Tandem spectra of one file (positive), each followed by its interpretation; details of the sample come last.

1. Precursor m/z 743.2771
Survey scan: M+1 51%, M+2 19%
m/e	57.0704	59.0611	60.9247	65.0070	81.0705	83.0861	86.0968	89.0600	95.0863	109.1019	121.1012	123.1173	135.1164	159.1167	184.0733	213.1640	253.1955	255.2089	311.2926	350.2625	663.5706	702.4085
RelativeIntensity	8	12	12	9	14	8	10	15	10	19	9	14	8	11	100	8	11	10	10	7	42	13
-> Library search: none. No confident formula. Fragments with one fitting formula: 123.1173 C9H15+, 121.1012 C9H13+, 109.1019 C8H13+, 95.0863 C7H11+, 89.0600 C4H9O2+, 86.0968 C5H12N+, 83.0861 C6H11+, 81.0705 C6H9+, 59.0611 C2H7N2+, 57.0704 C4H9+. Eluted at 369 s.

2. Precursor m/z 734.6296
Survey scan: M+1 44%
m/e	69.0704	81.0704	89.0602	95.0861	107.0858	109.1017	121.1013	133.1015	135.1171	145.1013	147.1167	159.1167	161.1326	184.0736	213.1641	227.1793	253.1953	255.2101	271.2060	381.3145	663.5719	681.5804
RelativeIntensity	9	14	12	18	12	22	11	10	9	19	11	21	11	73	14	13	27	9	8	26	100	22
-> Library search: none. No confident formula. Fragments with one fitting formula: 161.1326 C12H17+, 145.1013 C11H13+, 135.1171 C10H15+, 133.1015 C10H13+, 121.1013 C9H13+, 109.1017 C8H13+, 107.0858 C8H11+, 95.0861 C7H11+, 89.0602 C4H9O2+, 81.0704 C6H9+, 69.0704 C5H9+. Eluted at 375 s.

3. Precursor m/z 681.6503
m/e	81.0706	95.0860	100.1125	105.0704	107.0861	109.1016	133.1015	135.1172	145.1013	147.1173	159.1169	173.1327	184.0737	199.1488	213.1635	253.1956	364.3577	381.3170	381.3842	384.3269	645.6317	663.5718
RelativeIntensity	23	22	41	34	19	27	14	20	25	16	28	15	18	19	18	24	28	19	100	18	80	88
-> Likely formula C42H84N2O4 ([M+H]+, ion C42H85N2O4+). A better scan would help confirm this. (p = 0.72) The spectrum may be mixed. Eluted at 370 s.
Structure candidates for C42H84N2O4 [M+H]+, most likely first: CCCCCCC(O)CCCCCCCCCCC(=O)NCCCCCCNC(=O)CCCCCCCCCCC(O)CCCCCC, p=15%; not listed, p=85%
Peaks: m/z 645.6317 C42H81N2O2+ (2 H2O lost); m/z 381.3842 C24H49N2O+; m/z 364.3577 C24H46NO+; m/z 253.1956 C19H25+; m/z 199.1488 C15H19+; m/z 184.0737 C9H12O4+•; m/z 173.1327 C13H17+; m/z 159.1169 C12H15+; m/z 147.1173 C11H15+; m/z 145.1013 C11H13+; m/z 135.1172 C10H15+; m/z 133.1015 C10H13+; m/z 109.1016 C8H13+; m/z 107.0861 C8H11+; m/z 105.0704 C8H9+; m/z 100.1125 C6H14N+; m/z 95.0860 C7H11+; m/z 81.0706 C6H9+

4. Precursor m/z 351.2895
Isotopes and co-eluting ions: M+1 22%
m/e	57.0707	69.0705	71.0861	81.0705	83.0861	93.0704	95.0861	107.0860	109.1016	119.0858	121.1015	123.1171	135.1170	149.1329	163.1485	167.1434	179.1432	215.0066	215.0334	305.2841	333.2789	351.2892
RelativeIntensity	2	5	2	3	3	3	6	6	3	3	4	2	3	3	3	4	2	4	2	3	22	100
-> The ion is C22H39O3+. (p = 1.00). Eluted at 359 s.
Peaks: m/z 351.2892 precursor; m/z 305.2841 C21H37O+ (CH2O2 lost); m/z 179.1432 C12H19O+; m/z 167.1434 C11H19O+; m/z 163.1485 C12H19+; m/z 149.1329 C11H17+; m/z 135.1170 C10H15+; m/z 123.1171 C9H15+; m/z 121.1015 C9H13+; m/z 119.0858 C9H11+; m/z 109.1016 C8H13+; m/z 107.0860 C8H11+; m/z 95.0861 C7H11+; m/z 93.0704 C7H9+; m/z 83.0861 C6H11+; m/z 81.0705 C6H9+; m/z 71.0861 C5H11+; m/z 69.0705 C5H9+; m/z 57.0707 C4H9+

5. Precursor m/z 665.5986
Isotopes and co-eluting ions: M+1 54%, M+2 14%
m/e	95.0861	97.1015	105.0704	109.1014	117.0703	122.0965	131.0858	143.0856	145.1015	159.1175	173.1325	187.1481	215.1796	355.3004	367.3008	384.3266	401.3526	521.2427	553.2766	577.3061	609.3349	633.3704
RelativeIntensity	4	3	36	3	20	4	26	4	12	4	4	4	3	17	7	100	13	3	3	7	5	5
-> Best ion formula, uncertain: C44H77N2O2+. (p = 0.53). Eluted at 355 s.
Structure candidates for C44H76N2O2 [M+H]+, most likely first: CCCCCCCCC=CCCCCCCCC(=O)NCc1cccc(CNC(=O)CCCCCCCC=CCCCCCCCC)c1, p=10%; CCCCCCCCC=CCCCCCCCC(=O)NCc1ccc(CNC(=O)CCCCCCCC=CCCCCCCCC)cc1, p=5%; not listed, p=85%
Peaks: m/z 384.3266 C26H42NO+; m/z 367.3008 C26H39O+; m/z 355.3004 C25H39O+; m/z 173.1325 C13H17+; m/z 159.1175 C12H15+; m/z 145.1015 C11H13+; m/z 131.0858 C10H11+; m/z 122.0965 C8H12N+; m/z 117.0703 C9H9+; m/z 105.0704 C8H9+; m/z 95.0861 C7H11+

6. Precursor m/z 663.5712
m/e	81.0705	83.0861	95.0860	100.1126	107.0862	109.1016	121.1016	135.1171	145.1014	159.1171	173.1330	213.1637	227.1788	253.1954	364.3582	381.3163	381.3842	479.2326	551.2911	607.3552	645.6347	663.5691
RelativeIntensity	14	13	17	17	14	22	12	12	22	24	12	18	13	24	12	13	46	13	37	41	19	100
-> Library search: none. No confident formula. Fragments with one fitting formula: 173.1330 C13H17+, 159.1171 C12H15+, 145.1014 C11H13+, 135.1171 C10H15+, 121.1016 C9H13+, 109.1016 C8H13+, 107.0862 C8H11+, 100.1126 C6H14N+, 95.0860 C7H11+, 83.0861 C6H11+, 81.0705 C6H9+. The spectrum may be mixed. Eluted at 368 s.

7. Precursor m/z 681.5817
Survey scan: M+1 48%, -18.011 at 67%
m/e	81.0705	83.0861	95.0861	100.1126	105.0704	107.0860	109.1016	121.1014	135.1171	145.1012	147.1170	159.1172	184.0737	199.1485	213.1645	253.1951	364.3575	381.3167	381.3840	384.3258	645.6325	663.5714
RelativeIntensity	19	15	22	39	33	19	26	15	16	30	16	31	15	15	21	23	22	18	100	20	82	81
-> Best ion formula, uncertain: C45H77O4+. This ion alone may not settle the call. (p = 0.60). Eluted at 368 s.
Peaks: m/z 381.3167 C27H41O+; m/z 213.1645 C16H21+; m/z 199.1485 C15H19+; m/z 184.0737 C9H12O4+•; m/z 159.1172 C12H15+; m/z 147.1170 C11H15+; m/z 145.1012 C11H13+; m/z 135.1171 C10H15+; m/z 121.1014 C9H13+; m/z 109.1016 C8H13+; m/z 107.0860 C8H11+; m/z 105.0704 C8H9+; m/z 95.0861 C7H11+; m/z 83.0861 C6H11+; m/z 81.0705 C6H9+

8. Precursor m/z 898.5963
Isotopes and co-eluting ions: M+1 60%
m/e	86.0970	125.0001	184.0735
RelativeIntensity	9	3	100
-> Likely the lipid PC 44:10;O (C52H84NO9P, [M+H]+). (p = 0.84). Eluted at 365 s.
Peaks: m/z 184.0735 C5H15NO4P+; m/z 86.0970 C5H12N+

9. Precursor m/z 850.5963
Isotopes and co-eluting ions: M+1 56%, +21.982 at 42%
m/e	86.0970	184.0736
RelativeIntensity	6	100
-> Likely formula C48H84NO9P ([M+H]+, ion C48H85NO9P+). Likely class: Glycerophospholipids. (p = 0.89). Eluted at 366 s.
Peaks: m/z 184.0736 C5H15NO4P+; m/z 86.0970 C5H12N+

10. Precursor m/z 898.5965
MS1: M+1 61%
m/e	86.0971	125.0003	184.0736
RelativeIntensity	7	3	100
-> Likely the lipid PC 44:10;O (C52H84NO9P, [M+H]+). (p = 0.84). Eluted at 378 s.
Peaks: m/z 184.0736 C5H15NO4P+; m/z 86.0971 C5H12N+

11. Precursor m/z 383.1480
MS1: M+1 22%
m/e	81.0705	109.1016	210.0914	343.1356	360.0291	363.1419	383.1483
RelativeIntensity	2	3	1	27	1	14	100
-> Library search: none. No confident formula. Neutral losses: HF to 363.1419. Fragments with one fitting formula: 109.1016 C8H13+, 81.0705 C6H9+. Eluted at 366 s.

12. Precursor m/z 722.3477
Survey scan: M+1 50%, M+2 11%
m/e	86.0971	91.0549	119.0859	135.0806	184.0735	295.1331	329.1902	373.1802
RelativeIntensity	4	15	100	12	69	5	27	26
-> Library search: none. Formula candidates: C33H53N3NaO13+ (91% of fragment height). Fragments with one fitting formula: 119.0859 C9H11+, 91.0549 C7H7+. Eluted at 365 s.

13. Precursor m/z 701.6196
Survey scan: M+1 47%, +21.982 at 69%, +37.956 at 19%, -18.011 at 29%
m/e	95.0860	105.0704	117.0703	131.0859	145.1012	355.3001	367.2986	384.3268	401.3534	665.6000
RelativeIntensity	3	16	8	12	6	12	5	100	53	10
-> Best ion formula, uncertain: C44H81N2O4+. Likely class: Fatty Acyls. (p = 0.67). Eluted at 355 s.
Structure candidates for C44H80N2O4 [M+H]+, most likely first: CCCCCCC(O)CCCCCCCCCCC(=O)NCc1cccc(CNC(=O)CCCCCCCCCCC(O)CCCCCC)c1, p=43%; not listed, p=57%
Peaks: m/z 665.6000 C44H77N2O2+ (2 H2O lost); m/z 401.3534 C26H45N2O+; m/z 384.3268 C26H42NO+; m/z 355.3001 C25H39O+; m/z 145.1012 C11H13+; m/z 131.0859 C10H11+; m/z 117.0703 C9H9+; m/z 105.0704 C8H9+

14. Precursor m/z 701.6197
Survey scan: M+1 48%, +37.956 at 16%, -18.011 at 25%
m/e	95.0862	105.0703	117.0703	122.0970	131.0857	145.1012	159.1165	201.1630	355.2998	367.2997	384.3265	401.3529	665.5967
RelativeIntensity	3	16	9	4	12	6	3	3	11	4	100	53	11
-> Best ion formula, uncertain: C44H81N2O4+. Likely class: Fatty Acyls. (p = 0.67). Eluted at 366 s.
Structure candidates for C44H80N2O4 [M+H]+, most likely first: CCCCCCC(O)CCCCCCCCCCC(=O)NCc1cccc(CNC(=O)CCCCCCCCCCC(O)CCCCCC)c1, p=43%; not listed, p=57%
Peaks: m/z 401.3529 C26H45N2O+; m/z 384.3265 C26H42NO+; m/z 355.2998 C25H39O+; m/z 145.1012 C11H13+; m/z 131.0857 C10H11+; m/z 117.0703 C9H9+; m/z 105.0703 C8H9+

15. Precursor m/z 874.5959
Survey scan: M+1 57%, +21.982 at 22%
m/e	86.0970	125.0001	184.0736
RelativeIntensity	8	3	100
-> Likely the lipid PC 42:8;O (C50H84NO9P, [M+H]+). (p = 0.83). Eluted at 356 s.
Peaks: m/z 184.0736 C5H15NO4P+; m/z 86.0970 C5H12N+

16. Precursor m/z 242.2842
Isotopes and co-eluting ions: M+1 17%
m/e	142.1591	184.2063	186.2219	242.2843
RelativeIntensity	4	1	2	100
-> Tentatively Tetrabutylammonium, CCCC[N+](CCCC)(CCCC)CCCC (C16H36N, [M]+). Likely class: Organonitrogen compounds. (p = 0.54). Eluted at 369 s.
Structure candidates for C16H36N [M]+, most likely first: Tetrabutylammonium, CCCC[N+](CCCC)(CCCC)CCCC, p=54%; not listed, p=46%
Peaks: m/z 242.2843 precursor; m/z 186.2219 C12H28N+ (C4H8 lost); m/z 184.2063 C12H26N+ (C4H10 lost); m/z 142.1591 C9H20N+

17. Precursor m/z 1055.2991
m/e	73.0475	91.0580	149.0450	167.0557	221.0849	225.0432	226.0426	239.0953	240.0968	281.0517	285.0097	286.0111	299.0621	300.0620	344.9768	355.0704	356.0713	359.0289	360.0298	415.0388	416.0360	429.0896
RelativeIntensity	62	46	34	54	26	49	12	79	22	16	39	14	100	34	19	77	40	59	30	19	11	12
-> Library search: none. No confident formula. Fragments with one fitting formula: 149.0450 C5H9O5+. Eluted at 356 s.

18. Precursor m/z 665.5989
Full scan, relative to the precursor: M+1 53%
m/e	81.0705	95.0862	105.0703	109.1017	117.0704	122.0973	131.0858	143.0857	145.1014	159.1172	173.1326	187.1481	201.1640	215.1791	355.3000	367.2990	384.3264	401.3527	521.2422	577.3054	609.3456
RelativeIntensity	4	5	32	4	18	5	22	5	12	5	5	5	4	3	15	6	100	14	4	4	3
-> Best ion formula, uncertain: C44H77N2O2+. (p = 0.53). Eluted at 366 s.
Structure candidates for C44H76N2O2 [M+H]+, most likely first: CCCCCCCCC=CCCCCCCCC(=O)NCc1cccc(CNC(=O)CCCCCCCC=CCCCCCCCC)c1, p=10%; CCCCCCCCC=CCCCCCCCC(=O)NCc1ccc(CNC(=O)CCCCCCCC=CCCCCCCCC)cc1, p=5%; not listed, p=85%
Peaks: m/z 384.3264 C26H42NO+; m/z 355.3000 C25H39O+; m/z 201.1640 C15H21+; m/z 187.1481 C14H19+; m/z 173.1326 C13H17+; m/z 159.1172 C12H15+; m/z 145.1014 C11H13+; m/z 143.0857 C11H11+; m/z 131.0858 C10H11+; m/z 122.0973 C8H12N+; m/z 117.0704 C9H9+; m/z 105.0703 C8H9+; m/z 95.0862 C7H11+; m/z 81.0705 C6H9+

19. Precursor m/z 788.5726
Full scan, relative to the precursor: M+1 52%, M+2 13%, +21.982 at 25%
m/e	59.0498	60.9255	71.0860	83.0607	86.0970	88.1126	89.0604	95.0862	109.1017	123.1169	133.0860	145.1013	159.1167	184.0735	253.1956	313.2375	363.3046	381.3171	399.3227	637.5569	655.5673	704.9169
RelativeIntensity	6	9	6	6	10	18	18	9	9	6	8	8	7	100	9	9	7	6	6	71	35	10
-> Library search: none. No confident formula. Fragments with one fitting formula: 145.1013 C11H13+, 123.1169 C9H15+, 109.1017 C8H13+, 95.0862 C7H11+, 89.0604 C4H9O2+, 88.1126 C5H14N+, 86.0970 C5H12N+, 83.0607 C4H7N2+, 71.0860 C5H11+, 59.0498 C3H7O+. Eluted at 376 s.

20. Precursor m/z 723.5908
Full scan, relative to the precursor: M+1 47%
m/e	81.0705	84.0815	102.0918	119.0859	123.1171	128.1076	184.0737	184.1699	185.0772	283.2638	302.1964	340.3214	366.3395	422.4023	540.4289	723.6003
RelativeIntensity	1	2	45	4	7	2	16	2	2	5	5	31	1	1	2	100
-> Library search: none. No confident formula. Fragments with one fitting formula: 128.1076 C7H14NO+, 123.1171 C9H15+, 119.0859 C9H11+, 102.0918 C5H12NO+, 84.0815 C5H10N+. Eluted at 363 s.

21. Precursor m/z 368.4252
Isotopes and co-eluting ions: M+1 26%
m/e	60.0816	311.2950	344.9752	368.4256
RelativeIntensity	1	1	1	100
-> Best ion formula, uncertain: C25H54N+. A better scan would help confirm this. Eluted at 377 s.

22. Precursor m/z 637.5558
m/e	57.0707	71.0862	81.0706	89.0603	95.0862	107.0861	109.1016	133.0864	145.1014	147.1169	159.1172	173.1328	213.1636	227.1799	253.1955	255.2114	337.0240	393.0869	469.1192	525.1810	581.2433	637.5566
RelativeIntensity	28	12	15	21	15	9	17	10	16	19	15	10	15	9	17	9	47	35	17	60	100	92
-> Best ion formula, uncertain: C43H73O3+. This ion alone may not settle the call. The spectrum may be mixed. Eluted at 361 s.

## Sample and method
Organism: Danio rerio
Instrument: Thermo Q Exactive HF-X Orbitrap
Sample metadata: material: muscle; method: reversed phase C18, positive/negative switching, lipidomics; genotype: wild type; time: 4 weeks; chromatography: Reversed phase; ACQUITY UPLC BEH C18 (100 x 2.1mm,1.7um)
Title: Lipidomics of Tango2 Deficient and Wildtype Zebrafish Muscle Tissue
